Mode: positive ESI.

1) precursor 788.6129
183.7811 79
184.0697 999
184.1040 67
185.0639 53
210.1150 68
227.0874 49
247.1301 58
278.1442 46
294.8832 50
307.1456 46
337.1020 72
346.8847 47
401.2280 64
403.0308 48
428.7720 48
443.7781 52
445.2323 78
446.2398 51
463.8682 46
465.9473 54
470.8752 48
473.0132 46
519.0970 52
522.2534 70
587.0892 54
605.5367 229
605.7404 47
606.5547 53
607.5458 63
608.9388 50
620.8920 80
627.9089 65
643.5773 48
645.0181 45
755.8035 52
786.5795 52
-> Ion formula probably C44H87NO8P+. Eluted at 7.2 min.

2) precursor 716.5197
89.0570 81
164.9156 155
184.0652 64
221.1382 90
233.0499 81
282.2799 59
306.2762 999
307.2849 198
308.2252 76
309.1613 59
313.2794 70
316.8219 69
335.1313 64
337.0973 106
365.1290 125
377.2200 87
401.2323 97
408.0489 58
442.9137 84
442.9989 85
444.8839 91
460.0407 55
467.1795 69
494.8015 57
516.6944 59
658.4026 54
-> Ion formula probably C39H75NO8P+. Eluted at 7.3 min.

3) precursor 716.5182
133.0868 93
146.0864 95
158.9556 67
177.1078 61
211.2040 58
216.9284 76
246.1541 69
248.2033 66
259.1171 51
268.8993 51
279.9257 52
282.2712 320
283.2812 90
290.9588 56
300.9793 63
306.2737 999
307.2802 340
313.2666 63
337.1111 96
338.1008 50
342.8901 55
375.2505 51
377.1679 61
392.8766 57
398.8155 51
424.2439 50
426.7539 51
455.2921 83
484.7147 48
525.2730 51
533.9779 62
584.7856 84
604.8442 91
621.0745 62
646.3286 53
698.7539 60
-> Ion formula probably C39H75NO8P+. A better scan would help confirm this. Much of the strong signal is not assigned to this ion. Eluted at 7.4 min.

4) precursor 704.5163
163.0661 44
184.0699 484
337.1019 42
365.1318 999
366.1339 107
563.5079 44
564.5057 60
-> Ion formula probably C38H75NO8P+. Eluted at 7.5 min.

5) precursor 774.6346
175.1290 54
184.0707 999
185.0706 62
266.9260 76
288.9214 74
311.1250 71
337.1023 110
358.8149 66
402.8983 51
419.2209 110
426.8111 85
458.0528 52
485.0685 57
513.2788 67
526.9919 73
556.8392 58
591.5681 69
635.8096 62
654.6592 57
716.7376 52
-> Composition C44H89NO7P+; not identified further. Eluted at 7.6 min.

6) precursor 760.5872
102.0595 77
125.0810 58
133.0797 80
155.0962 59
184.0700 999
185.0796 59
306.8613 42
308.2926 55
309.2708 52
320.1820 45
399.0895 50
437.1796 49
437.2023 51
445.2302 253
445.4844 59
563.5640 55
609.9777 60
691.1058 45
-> Ion formula probably C42H83NO8P+. A better scan would help confirm this. Eluted at 7.8 min.

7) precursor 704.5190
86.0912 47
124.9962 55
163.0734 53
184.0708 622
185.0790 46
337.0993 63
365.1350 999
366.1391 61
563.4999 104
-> Ion formula probably C38H75NO8P+. Class: Glycerophospholipids. Eluted at 7.9 min.
Peak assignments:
365.1350 C15H26O8P+
563.4999 C36H67O4+

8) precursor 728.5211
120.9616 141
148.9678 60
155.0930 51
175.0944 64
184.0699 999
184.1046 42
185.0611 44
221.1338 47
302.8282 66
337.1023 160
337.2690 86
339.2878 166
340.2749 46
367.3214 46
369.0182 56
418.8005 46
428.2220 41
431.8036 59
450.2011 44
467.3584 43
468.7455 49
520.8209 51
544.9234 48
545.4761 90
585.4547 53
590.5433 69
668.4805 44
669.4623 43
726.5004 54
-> Ion formula probably C40H75NO8P+. Eluted at 7.9 min.

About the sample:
Instrument: maXis
Study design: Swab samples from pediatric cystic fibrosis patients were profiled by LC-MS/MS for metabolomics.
Run type: pooled QC
Method: maXis LC-MS/MS
Title: Pediatric CF samples
Repository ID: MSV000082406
